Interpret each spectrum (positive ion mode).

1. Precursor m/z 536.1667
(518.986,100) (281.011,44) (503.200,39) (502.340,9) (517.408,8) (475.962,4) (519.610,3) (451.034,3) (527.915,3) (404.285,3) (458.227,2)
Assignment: Reads as siloxane background ion. This scan alone may not settle the call. Confidence 0.91. Retention 53 s.

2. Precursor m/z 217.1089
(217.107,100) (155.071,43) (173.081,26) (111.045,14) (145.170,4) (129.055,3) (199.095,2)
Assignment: By mass alone: 173.081 C8H13O4+, 155.071 C8H11O3+, 129.055 C6H9O3+, 111.045 C6H7O2+. Retention 58 s.

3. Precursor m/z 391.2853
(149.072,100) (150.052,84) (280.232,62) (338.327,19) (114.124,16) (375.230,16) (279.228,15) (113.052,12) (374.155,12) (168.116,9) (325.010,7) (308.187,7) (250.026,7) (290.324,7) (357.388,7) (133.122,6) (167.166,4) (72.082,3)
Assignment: Best ion formula, uncertain: C24H39O4+. This scan alone may not settle the call. Some main peaks are unassigned, so the spectrum may be mixed. Retention 64 s.

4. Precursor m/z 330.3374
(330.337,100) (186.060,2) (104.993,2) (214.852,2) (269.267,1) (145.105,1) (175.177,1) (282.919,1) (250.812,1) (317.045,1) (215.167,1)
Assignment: Best ion formula, uncertain: C20H44NO2+. Retention 71 s.

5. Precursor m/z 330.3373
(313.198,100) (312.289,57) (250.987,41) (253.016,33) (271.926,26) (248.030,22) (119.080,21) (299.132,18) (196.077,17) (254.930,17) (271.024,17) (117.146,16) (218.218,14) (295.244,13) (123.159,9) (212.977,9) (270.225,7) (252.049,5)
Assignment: Best ion formula, uncertain: C20H44NO2+. Some main peaks are unassigned, so the spectrum may be mixed. Retention 50 s.

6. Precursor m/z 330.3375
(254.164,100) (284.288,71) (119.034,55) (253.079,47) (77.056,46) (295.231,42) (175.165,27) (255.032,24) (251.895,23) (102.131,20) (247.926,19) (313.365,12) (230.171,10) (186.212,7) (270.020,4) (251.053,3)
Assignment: Best ion formula, uncertain: C20H44NO2+. This scan alone may not settle the call. Some main peaks are unassigned, so the spectrum may be mixed. Retention 82 s.

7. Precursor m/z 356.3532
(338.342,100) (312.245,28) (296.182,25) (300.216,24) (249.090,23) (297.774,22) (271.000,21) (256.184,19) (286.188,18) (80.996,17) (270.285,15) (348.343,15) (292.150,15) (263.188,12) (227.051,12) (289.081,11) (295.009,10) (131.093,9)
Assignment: Best ion formula, uncertain: C22H46NO2+. Some main peaks are unassigned, so the spectrum may be mixed. Retention 77 s.

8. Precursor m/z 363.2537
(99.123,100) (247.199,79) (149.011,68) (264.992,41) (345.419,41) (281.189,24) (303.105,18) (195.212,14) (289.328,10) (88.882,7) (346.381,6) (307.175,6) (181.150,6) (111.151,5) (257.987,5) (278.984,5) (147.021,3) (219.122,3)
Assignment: The ion is C22H35O4+. This scan alone may not settle the call. Some main peaks are unassigned, so the spectrum may be mixed. Retention 54 s.

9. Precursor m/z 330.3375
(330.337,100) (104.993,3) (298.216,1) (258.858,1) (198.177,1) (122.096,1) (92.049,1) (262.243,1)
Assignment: Best ion formula, uncertain: C20H44NO2+. This scan alone may not settle the call. Retention 81 s.

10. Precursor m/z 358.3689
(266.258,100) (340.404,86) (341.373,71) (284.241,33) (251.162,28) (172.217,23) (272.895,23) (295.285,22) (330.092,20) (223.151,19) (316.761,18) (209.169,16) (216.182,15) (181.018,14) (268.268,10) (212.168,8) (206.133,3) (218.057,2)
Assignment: Best ion formula, uncertain: C22H48NO2+. This scan alone may not settle the call. Some main peaks are unassigned, so the spectrum may be mixed. Retention 70 s.

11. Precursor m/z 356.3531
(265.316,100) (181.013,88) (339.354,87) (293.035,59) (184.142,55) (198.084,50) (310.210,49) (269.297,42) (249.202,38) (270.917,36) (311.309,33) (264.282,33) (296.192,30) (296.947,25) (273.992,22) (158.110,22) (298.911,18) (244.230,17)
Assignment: Best ion formula, uncertain: C22H46NO2+. This scan alone may not settle the call. Some main peaks are unassigned, so the spectrum may be mixed. Retention 66 s.

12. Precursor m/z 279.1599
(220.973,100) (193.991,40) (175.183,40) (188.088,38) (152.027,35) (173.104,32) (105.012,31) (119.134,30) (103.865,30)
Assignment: Best ion formula, uncertain: C16H23O4+. This scan alone may not settle the call. Retention 82 s.

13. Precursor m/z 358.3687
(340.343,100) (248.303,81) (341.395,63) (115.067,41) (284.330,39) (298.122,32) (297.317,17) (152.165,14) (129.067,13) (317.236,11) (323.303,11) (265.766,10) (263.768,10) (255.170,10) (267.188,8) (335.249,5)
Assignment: Best ion formula, uncertain: C22H48NO2+. This scan alone may not settle the call. Some main peaks are unassigned, so the spectrum may be mixed. Retention 50 s.

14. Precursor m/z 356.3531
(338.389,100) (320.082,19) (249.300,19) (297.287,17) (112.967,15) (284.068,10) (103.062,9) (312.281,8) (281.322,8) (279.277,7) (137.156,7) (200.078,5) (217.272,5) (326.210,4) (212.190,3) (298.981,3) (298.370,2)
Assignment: The ion is C22H46NO2+. This scan alone may not settle the call. Some main peaks are unassigned, so the spectrum may be mixed. Retention 45 s.

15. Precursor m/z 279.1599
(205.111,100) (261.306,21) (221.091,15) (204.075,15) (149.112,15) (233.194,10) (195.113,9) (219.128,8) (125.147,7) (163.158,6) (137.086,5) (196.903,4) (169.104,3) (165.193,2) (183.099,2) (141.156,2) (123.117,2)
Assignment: Best ion formula, uncertain: C16H23O4+. This scan alone may not settle the call. Some main peaks are unassigned, so the spectrum may be mixed. Retention 82 s.

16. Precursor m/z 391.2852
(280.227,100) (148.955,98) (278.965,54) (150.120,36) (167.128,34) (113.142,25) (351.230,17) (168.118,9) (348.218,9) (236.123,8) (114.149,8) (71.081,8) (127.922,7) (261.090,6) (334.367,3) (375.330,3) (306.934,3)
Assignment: Best ion formula, uncertain: C24H39O4+. This scan alone may not settle the call. Some main peaks are unassigned, so the spectrum may be mixed. Retention 75 s.

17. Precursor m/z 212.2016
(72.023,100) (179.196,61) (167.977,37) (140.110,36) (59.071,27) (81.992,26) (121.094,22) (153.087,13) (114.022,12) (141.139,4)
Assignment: Best ion formula, uncertain: C13H26NO+. This scan alone may not settle the call. Some main peaks are unassigned, so the spectrum may be mixed. Retention 63 s.

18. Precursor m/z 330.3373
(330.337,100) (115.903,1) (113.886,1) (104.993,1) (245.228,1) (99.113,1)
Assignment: Best ion formula, uncertain: C20H44NO2+. Retention 50 s.

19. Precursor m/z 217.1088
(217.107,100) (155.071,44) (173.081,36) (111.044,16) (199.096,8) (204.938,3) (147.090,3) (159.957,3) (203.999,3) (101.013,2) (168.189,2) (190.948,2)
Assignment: By mass alone: 173.081 C8H13O4+, 155.071 C8H11O3+, 111.044 C6H7O2+. Retention 79 s.

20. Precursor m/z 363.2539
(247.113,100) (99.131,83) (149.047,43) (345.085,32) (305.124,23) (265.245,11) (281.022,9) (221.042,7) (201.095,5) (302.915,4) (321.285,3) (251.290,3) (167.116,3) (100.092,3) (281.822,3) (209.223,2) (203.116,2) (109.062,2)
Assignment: Best ion formula, uncertain: C22H35O4+. This scan alone may not settle the call. Some main peaks are unassigned, so the spectrum may be mixed. Retention 75 s.

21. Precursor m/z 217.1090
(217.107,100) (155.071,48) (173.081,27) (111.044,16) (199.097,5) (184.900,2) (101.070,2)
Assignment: By mass alone: 173.081 C8H13O4+, 155.071 C8H11O3+, 111.044 C6H7O2+. Retention 69 s.

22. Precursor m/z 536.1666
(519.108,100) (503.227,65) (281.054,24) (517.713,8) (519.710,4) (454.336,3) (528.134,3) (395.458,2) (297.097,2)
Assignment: Reads as siloxane background ion. This scan alone may not settle the call. Confidence 0.93. Retention 74 s.

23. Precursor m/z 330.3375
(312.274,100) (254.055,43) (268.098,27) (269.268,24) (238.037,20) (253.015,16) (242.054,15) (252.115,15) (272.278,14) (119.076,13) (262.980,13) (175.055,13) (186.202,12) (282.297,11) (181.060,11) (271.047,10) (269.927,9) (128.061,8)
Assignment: Best ion formula, uncertain: C20H44NO2+. This scan alone may not settle the call. Some main peaks are unassigned, so the spectrum may be mixed. Retention 61 s.

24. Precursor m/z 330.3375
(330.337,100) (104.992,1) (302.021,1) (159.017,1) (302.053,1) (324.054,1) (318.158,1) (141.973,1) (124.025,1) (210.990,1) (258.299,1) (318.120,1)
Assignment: Best ion formula, uncertain: C20H44NO2+. This scan alone may not settle the call. Retention 61 s.

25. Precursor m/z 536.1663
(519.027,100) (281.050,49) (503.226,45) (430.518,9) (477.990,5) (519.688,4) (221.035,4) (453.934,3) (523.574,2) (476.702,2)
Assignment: Reads as siloxane background ion. This scan alone may not settle the call. Confidence 0.93. Retention 85 s.

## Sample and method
Sample origin: Homo sapiens
Instrument: LTQ Orbitrap Velos
Study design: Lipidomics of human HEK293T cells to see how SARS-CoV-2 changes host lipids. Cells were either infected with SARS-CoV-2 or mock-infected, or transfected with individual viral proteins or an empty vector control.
Sample metadata: treatment: viral protein ORF3a plasmid; strain: HEK293T; time: 48 h; material: cells
Title: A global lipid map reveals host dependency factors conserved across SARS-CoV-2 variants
